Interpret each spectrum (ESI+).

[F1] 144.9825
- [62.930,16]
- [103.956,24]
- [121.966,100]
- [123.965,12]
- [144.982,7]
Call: Likely inorganic or metal-containing ion. Estimated probability 0.80. Eluted at 4.2 min.

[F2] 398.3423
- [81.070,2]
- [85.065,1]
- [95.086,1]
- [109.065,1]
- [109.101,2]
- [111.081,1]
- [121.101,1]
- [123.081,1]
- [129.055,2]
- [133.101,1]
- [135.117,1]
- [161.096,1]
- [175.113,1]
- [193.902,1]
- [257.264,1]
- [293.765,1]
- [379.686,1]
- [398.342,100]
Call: Best ion formula, uncertain: C27H44NO+. This scan alone may not settle the call. Estimated probability 0.77. Eluted at 4.1 min.
Peaks:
81.070 C6H9+
85.065 C5H9O+
95.086 C7H11+
109.065 C7H9O+
109.101 C8H13+
111.081 C7H11O+
121.101 C9H13+
123.081 C8H11O+
133.101 C10H13+
135.117 C10H15+
161.096 C11H13O+
175.113 C12H15O+
398.342 C27H44NO+ precursor
Possible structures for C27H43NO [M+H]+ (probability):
0.11 Solanidine, CC1CCC2C(C)C3C(CC4C5CC=C6CC(O)CCC6(C)C5CCC43C)N2C1
0.05 CC1=C2CC3C(CC=C4CC(O)CCC43C)C2CCC1C(C)C1CCC(C)CN1
0.03 CC1CCC2C(C)C3(C)C4CCC5C(CC=C6CC(O)CCC65C)C4CC3N2C1
0.81 not listed

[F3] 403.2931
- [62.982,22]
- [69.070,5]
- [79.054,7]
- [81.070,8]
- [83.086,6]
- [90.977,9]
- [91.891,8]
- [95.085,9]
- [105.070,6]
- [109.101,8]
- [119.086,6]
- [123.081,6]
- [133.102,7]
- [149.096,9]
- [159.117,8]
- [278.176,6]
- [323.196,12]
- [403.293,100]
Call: Likely formula C22H40N2O3 ([M+Na]+, ion C22H40N2NaO3+). This ion alone may not settle the call. Estimated probability 0.85. Eluted at 4.2 min.
Peaks:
69.070 C5H9+
79.054 C6H7+
81.070 C6H9+
83.086 C6H11+
95.085 C7H11+
105.070 C8H9+
109.101 C8H13+
119.086 C9H11+
123.081 C8H11O+
133.102 C10H13+
149.096 C10H13O+
159.117 C12H15+
278.176 C16H24NO3+
403.293 C22H40N2NaO3+ precursor

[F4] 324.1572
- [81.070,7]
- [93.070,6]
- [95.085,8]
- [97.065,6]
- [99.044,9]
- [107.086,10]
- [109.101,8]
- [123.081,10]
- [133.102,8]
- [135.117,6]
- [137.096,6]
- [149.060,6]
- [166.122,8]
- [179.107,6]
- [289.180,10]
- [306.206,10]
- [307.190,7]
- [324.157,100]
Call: Likely formula C18H23NO3 ([M+Na]+, ion C18H23NNaO3+). This ion alone may not settle the call. Estimated probability 0.82. Eluted at 4.0 min.
Peaks:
81.070 C6H9+
93.070 C7H9+
95.085 C7H11+
97.065 C6H9O+
99.044 C5H7O2+
107.086 C8H11+
109.101 C8H13+
123.081 C8H11O+
133.102 C10H13+
135.117 C10H15+
137.096 C9H13O+
149.060 C9H9O2+
166.122 C10H16NO+
179.107 C11H15O2+
324.157 C18H23NNaO3+ precursor

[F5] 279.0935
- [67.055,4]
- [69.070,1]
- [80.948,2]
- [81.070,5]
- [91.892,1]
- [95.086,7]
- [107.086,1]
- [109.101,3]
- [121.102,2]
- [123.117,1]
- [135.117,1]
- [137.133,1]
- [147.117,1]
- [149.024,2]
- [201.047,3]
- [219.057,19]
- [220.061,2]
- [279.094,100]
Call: Ion formula C18H16OP+; adduct and structure open. Eluted at 4.2 min.

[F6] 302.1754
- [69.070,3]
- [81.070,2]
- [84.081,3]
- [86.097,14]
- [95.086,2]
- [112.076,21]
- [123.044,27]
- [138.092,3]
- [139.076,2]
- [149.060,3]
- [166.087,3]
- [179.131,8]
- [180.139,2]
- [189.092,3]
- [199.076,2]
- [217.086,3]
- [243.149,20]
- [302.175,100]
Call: Likely formula C18H23NO3 ([M+H]+, ion C18H24NO3+). Estimated probability 0.84. Eluted at 4.0 min.
Peaks:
69.070 C5H9+
81.070 C6H9+
84.081 C5H10N+
86.097 C5H12N+
95.086 C7H11+
112.076 C6H10NO+
123.044 C7H7O2+
138.092 C8H12NO+
139.076 C8H11O2+
149.060 C9H9O2+
166.087 C9H12NO2+
179.131 C11H17NO+•
180.139 C11H18NO+
189.092 C12H13O2+
199.076 C13H11O2+
217.086 C13H13O3+ loss of C5H11N
302.175 C18H24NO3+ precursor
Possible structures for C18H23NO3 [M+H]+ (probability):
0.17 O=C(C=CC=CCCc1ccc(O)c(O)c1)N1CCCCC1 (in silico)
0.83 not listed

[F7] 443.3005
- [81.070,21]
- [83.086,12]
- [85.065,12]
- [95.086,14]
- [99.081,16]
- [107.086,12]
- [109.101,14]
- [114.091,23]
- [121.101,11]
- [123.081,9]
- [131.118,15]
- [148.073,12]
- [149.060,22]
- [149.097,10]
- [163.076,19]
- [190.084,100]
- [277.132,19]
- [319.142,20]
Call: Best ion formula, uncertain: C24H43O7+. This scan alone may not settle the call. Estimated probability 0.66. Eluted at 4.2 min.
Peaks:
81.070 C6H9+
83.086 C6H11+
85.065 C5H9O+
95.086 C7H11+
99.081 C6H11O+
107.086 C8H11+
109.101 C8H13+
121.101 C9H13+
123.081 C8H11O+
149.060 C9H9O2+
149.097 C10H13O+
163.076 C10H11O2+

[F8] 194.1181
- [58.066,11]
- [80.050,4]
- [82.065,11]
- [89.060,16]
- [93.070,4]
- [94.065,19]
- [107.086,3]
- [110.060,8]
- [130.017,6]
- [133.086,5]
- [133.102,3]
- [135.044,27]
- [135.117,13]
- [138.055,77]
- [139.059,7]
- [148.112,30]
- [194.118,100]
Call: Likely formula C11H15NO2 ([M+H]+, ion C11H16NO2+). Estimated probability 0.74. Eluted at 4.2 min.
Peaks:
58.066 C3H8N+
80.050 C5H6N+
82.065 C5H8N+
93.070 C7H9+
94.065 C6H8N+
107.086 C8H11+ loss of C3H5NO2
110.060 C6H8NO+ loss of C5H8O
133.102 C10H13+ loss of CH3NO2
135.044 C8H7O2+ loss of C3H9N
135.117 C10H15+ loss of CHNO2
138.055 C7H8NO2+ loss of C4H8
148.112 C10H14N+ loss of CH2O2
194.118 C11H16NO2+ precursor

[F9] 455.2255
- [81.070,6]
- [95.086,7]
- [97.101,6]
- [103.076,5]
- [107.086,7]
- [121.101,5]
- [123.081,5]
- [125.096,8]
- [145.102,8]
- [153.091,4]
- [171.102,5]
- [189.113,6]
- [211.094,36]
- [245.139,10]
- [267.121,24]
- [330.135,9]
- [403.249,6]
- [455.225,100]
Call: Best ion formula, uncertain: C21H36NaO9+. Eluted at 4.0 min.
Peaks:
81.070 C6H9+
95.086 C7H11+
97.101 C7H13+
103.076 C5H11O2+
107.086 C8H11+
121.101 C9H13+
123.081 C8H11O+
125.096 C8H13O+
145.102 C11H13+
153.091 C9H13O2+
171.102 C9H15O3+
189.113 C9H17O4+
211.094 C9H16NaO4+
245.139 C12H21O5+
267.121 C12H20NaO5+
455.225 C21H36NaO9+ precursor

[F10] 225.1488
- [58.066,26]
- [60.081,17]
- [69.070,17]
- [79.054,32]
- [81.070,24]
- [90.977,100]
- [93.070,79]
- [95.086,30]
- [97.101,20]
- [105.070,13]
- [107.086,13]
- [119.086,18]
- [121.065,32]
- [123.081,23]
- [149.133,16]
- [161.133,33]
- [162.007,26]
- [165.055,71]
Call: Likely formula C13H20O3 ([M+H]+, ion C13H21O3+). Estimated probability 0.77. Eluted at 4.0 min.
Peaks:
69.070 C5H9+
79.054 C6H7+
81.070 C6H9+
93.070 C7H9+
95.086 C7H11+
97.101 C7H13+
105.070 C8H9+
107.086 C8H11+
119.086 C9H11+
121.065 C8H9O+
123.081 C8H11O+
149.133 C11H17+ loss of C2H4O3
161.133 C12H17+ loss of CH2O2 + H2O

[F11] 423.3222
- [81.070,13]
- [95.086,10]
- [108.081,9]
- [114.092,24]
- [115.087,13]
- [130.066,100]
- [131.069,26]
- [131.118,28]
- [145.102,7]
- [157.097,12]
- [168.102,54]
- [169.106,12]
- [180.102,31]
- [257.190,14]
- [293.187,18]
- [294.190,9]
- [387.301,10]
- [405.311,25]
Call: Likely formula C24H42N2O4 ([M+H]+, ion C24H43N2O4+). This scan alone may not settle the call. Estimated probability 0.80. Eluted at 4.2 min.
Peaks:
81.070 C6H9+
95.086 C7H11+
108.081 C7H10N+
114.092 C6H12NO+
115.087 C5H11N2O+
130.066 C9H8N+
131.118 C6H15N2O+
145.102 C11H13+
157.097 C7H13N2O2+
168.102 C9H14NO2+
180.102 C10H14NO2+
293.187 C16H25N2O3+
387.301 C24H39N2O2+ loss of 2 H2O
405.311 C24H41N2O3+ loss of H2O

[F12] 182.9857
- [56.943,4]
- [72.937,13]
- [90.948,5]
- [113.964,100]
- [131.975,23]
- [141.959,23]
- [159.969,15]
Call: Likely inorganic or metal-containing ion. Estimated probability 0.80. Eluted at 4.0 min.

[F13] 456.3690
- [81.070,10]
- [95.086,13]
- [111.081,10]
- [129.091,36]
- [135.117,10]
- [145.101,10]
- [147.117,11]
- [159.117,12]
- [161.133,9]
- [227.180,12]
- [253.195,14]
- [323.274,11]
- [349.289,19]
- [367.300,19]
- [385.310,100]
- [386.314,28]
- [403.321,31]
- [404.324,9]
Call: Tentatively CC(O)C(O)CCC(C)C1CCC2C3C(O)CC4CC(O)CCC4(C)C3CC(O)C12C or a related isomer (C26H46O5, [M+NH4]+). Likely class: Steroids and steroid derivatives. Estimated probability 0.52. Eluted at 4.2 min.
Peaks:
81.070 C6H9+
95.086 C7H11+
111.081 C7H11O+
129.091 C7H13O2+
135.117 C10H15+
145.101 C11H13+
147.117 C11H15+
159.117 C12H15+
161.133 C12H17+
227.180 C17H23+
323.274 C24H35+
367.300 C26H39O+ loss of H11NO4
385.310 C26H41O2+ loss of H9NO3
403.321 C26H43O3+ loss of 2 H2O + NH3
Possible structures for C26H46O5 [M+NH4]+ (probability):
0.22 CC(O)C(O)CCC(C)C1CCC2C3C(O)CC4CC(O)CCC4(C)C3CC(O)C12C
0.13 CC(CCC(O)CCO)C1CCC2C3C(O)CC4CC(O)CCC4(C)C3CC(O)C12C
0.65 not listed

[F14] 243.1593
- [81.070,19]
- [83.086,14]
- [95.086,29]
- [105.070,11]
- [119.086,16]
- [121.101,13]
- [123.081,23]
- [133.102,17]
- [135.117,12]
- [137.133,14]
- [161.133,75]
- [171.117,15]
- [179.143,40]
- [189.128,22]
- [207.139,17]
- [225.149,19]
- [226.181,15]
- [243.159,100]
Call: Likely formula C13H22O4 ([M+H]+, ion C13H23O4+). Likely class: Fatty Acyls. Estimated probability 0.94. Eluted at 4.0 min.
Peaks:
81.070 C6H9+
83.086 C6H11+
95.086 C7H11+
105.070 C8H9+
119.086 C9H11+
121.101 C9H13+
123.081 C8H11O+
133.102 C10H13+
135.117 C10H15+
137.133 C10H17+
161.133 C12H17+ loss of CH6O4
171.117 C13H15+ loss of H8O4
179.143 C12H19O+ loss of CH2O2 + H2O
189.128 C13H17O+ loss of 3 H2O
207.139 C13H19O2+ loss of 2 H2O
225.149 C13H21O3+ loss of H2O
243.159 C13H23O4+ precursor

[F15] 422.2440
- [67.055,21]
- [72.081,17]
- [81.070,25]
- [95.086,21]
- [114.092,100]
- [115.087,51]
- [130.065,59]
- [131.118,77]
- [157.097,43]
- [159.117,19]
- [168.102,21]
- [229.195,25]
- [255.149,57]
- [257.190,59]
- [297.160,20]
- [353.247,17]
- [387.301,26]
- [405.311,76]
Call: Likely formula C25H31N3O3 ([M+H]+, ion C25H32N3O3+). This scan alone may not settle the call. Estimated probability 0.77. Eluted at 4.2 min.
Peaks:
67.055 C5H7+
72.081 C4H10N+
81.070 C6H9+
95.086 C7H11+
114.092 C6H12NO+
115.087 C5H11N2O+
130.065 C9H8N+
131.118 C6H15N2O+
157.097 C7H13N2O2+
159.117 C12H15+
168.102 C9H14NO2+
229.195 C17H25+
255.149 C16H19N2O+
257.190 C18H25O+
297.160 C18H21N2O2+
353.247 C22H31N3O+•

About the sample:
Species: Homo sapiens
Instrument: Q Exactive
Study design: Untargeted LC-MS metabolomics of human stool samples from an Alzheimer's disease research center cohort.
Run details: material: stool
Data set: U19 Stanford ADRC Samples
Repository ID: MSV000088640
